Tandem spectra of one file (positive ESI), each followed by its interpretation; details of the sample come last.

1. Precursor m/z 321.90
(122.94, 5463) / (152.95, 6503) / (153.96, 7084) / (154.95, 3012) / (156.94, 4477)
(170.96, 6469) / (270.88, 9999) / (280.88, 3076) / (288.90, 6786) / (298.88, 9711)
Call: Reads as inorganic or metal-containing ion. This scan alone may not settle the call. (p = 0.65). It comes off at 6.5 min.

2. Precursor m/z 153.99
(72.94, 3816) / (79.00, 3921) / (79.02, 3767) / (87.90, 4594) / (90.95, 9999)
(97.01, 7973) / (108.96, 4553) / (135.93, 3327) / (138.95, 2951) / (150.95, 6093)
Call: Reads as inorganic or metal-containing ion. (p = 0.80). It comes off at 8.1 min.

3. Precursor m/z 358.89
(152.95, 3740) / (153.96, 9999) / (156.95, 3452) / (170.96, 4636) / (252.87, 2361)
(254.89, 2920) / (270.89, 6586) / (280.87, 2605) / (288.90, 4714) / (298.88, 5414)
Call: Reads as inorganic or metal-containing ion. This scan alone may not settle the call. (p = 0.75). It comes off at 6.2 min.

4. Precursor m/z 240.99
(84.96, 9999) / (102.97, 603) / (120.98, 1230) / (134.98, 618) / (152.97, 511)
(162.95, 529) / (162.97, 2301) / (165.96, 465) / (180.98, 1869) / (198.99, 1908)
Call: Reads as inorganic or metal-containing ion. (p = 0.80). It comes off at 8.2 min.

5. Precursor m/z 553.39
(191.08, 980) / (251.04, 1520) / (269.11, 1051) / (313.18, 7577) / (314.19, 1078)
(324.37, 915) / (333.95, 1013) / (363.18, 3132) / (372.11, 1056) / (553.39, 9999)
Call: Tentative composition C33H54NaO5+. This scan alone may not settle the call. It comes off at 5.9 min.

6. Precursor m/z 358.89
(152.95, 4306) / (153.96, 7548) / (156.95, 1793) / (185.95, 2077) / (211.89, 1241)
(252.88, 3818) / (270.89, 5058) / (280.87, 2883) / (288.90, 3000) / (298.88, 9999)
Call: Reads as inorganic or metal-containing ion. This scan alone may not settle the call. (p = 0.78). It comes off at 6.4 min.

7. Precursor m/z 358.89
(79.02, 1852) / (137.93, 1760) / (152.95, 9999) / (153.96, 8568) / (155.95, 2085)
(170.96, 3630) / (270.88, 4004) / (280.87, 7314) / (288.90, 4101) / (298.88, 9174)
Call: Reads as inorganic or metal-containing ion. (p = 0.80). It comes off at 6.5 min.

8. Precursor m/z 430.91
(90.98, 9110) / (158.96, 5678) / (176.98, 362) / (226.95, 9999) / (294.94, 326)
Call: Reads as inorganic or metal-containing ion. (p = 0.80). It comes off at 7.7 min.

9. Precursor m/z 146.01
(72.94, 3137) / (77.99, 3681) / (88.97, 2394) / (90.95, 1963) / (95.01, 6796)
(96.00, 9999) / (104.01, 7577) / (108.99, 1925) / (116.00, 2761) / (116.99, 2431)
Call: Reads as inorganic or metal-containing ion. This scan alone may not settle the call. (p = 0.78). It comes off at 4.1 min.

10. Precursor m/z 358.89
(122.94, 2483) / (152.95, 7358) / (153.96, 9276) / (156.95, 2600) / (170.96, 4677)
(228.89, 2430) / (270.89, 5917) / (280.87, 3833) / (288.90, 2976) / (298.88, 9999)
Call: Reads as inorganic or metal-containing ion. This scan alone may not settle the call. (p = 0.77). It comes off at 6.5 min.

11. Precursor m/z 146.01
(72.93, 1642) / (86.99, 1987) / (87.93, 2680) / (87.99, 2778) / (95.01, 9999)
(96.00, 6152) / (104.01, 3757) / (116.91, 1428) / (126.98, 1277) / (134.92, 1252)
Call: Reads as inorganic or metal-containing ion. This scan alone may not settle the call. (p = 0.78). It comes off at 4.1 min.

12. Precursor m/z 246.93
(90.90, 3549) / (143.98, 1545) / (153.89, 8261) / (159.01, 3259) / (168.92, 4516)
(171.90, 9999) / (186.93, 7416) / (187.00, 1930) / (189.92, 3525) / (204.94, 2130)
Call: Reads as inorganic or metal-containing ion. (p = 0.80). It comes off at 3.9 min.

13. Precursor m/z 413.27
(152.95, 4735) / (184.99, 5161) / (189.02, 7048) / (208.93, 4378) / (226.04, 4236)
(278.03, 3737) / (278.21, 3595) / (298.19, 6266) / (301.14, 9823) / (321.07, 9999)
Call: Ion formula C24H38NaO4+; adduct and structure open. This scan alone may not settle the call. It comes off at 5.3 min.

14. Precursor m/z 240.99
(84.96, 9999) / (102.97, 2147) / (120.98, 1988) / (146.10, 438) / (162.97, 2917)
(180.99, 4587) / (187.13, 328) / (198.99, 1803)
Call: Reads as inorganic or metal-containing ion. (p = 0.80). It comes off at 8.2 min.

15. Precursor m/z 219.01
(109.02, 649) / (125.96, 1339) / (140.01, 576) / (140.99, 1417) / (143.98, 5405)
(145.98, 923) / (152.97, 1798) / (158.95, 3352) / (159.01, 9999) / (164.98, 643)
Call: Reads as inorganic or metal-containing ion. This scan alone may not settle the call. (p = 0.76). It comes off at 8.5 min.

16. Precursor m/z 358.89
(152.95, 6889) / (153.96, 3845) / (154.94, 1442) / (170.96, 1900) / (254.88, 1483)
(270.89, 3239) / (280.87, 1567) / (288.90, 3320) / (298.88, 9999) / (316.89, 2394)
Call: Reads as inorganic or metal-containing ion. This scan alone may not settle the call. (p = 0.74). It comes off at 6.8 min.

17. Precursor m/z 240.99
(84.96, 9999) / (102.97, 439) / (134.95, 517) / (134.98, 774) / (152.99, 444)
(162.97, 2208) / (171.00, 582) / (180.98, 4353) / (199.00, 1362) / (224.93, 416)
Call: Reads as inorganic or metal-containing ion. (p = 0.80). It comes off at 8.3 min.

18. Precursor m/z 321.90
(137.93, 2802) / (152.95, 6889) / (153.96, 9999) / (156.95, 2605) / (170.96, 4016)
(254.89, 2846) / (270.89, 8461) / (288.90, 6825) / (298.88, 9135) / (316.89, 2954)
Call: Reads as inorganic or metal-containing ion. (p = 0.80). It comes off at 6.7 min.

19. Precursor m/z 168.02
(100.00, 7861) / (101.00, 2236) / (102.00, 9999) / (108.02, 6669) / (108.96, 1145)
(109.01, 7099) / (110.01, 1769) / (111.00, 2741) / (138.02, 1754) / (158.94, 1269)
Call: Probably not a sample metabolite as such: magnesium adduct ion, MgC5H8N2OS+. (p = 0.67). It comes off at 3.9 min.

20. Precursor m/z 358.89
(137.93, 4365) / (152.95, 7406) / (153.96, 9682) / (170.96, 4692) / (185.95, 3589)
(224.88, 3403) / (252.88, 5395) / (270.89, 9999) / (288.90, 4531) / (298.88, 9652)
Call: Reads as inorganic or metal-containing ion. This scan alone may not settle the call. (p = 0.72). It comes off at 6.2 min.

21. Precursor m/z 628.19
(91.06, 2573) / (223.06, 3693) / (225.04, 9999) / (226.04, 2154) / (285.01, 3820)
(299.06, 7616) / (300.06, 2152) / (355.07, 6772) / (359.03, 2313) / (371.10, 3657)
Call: Reads as siloxane background ion. (p = 0.95). It comes off at 5.1 min.

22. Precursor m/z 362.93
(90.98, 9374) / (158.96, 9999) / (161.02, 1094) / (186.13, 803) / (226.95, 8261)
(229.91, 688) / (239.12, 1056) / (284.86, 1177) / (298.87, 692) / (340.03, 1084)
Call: Reads as inorganic or metal-containing ion. (p = 0.80). It comes off at 7.7 min.

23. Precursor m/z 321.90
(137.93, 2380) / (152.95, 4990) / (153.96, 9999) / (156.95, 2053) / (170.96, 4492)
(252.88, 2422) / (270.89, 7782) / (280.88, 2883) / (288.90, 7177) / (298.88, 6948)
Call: Reads as inorganic or metal-containing ion. This scan alone may not settle the call. (p = 0.73). It comes off at 6.7 min.

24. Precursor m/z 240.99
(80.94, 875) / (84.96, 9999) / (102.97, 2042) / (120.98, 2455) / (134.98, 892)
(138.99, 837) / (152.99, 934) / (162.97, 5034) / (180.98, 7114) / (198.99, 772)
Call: Reads as inorganic or metal-containing ion. (p = 0.80). It comes off at 8.5 min.

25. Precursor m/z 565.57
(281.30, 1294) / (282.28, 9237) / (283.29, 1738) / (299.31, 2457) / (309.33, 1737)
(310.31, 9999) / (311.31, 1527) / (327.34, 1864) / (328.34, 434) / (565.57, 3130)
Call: Likely N-[2-(hexadecanoylamino)ethyl]octadecanamide, CCCCCCCCCCCCCCCCCC(=O)NCCNC(=O)CCCCCCCCCCCCCCC or a close isomer (C36H72N2O2, [M+H]+). Class: Fatty Acyls. (p = 0.73). It comes off at 5.6 min.
Chance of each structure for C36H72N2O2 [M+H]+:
- N-[2-(hexadecanoylamino)ethyl]octadecanamide, CCCCCCCCCCCCCCCCCC(=O)NCCNC(=O)CCCCCCCCCCCCCCC (73%)
- something else (27%)

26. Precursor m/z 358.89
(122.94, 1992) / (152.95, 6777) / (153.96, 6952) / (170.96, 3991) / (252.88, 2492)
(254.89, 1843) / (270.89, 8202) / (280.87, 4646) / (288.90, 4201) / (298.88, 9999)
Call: Reads as inorganic or metal-containing ion. (p = 0.80). It comes off at 6.4 min.

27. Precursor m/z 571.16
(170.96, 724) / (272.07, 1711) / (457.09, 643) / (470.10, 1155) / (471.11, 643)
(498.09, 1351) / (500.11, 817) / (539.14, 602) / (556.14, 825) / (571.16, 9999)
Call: C32H27O10+; most likely C32H26O10 as [M+H]+. No structure assigned. Class: Naphthopyrans. This scan alone may not settle the call. (p = 0.80). It comes off at 4.0 min.

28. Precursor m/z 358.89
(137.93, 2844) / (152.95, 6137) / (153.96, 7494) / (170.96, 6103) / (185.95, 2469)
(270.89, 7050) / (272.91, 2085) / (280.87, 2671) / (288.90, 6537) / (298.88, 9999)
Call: Reads as inorganic or metal-containing ion. (p = 0.80). It comes off at 6.5 min.

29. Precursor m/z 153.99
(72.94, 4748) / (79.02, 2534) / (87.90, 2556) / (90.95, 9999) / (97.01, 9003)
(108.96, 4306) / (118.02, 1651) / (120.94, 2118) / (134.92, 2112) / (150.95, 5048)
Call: Reads as inorganic or metal-containing ion. (p = 0.80). It comes off at 7.9 min.

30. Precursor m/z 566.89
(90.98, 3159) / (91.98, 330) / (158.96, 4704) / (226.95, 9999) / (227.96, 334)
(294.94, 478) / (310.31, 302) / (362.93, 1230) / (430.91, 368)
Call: Reads as inorganic or metal-containing ion. (p = 0.80). It comes off at 7.7 min.

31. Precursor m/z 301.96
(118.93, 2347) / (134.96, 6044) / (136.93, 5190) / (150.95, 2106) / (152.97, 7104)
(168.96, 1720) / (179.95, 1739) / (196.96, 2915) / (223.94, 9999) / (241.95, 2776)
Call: Reads as inorganic or metal-containing ion. (p = 0.80). It comes off at 8.5 min.

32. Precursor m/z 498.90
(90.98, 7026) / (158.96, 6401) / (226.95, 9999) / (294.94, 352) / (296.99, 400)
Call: Reads as inorganic or metal-containing ion. (p = 0.80). It comes off at 7.7 min.

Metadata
Instrument: Maxis II HD Bruker q-TOF
Run type: standard
Study: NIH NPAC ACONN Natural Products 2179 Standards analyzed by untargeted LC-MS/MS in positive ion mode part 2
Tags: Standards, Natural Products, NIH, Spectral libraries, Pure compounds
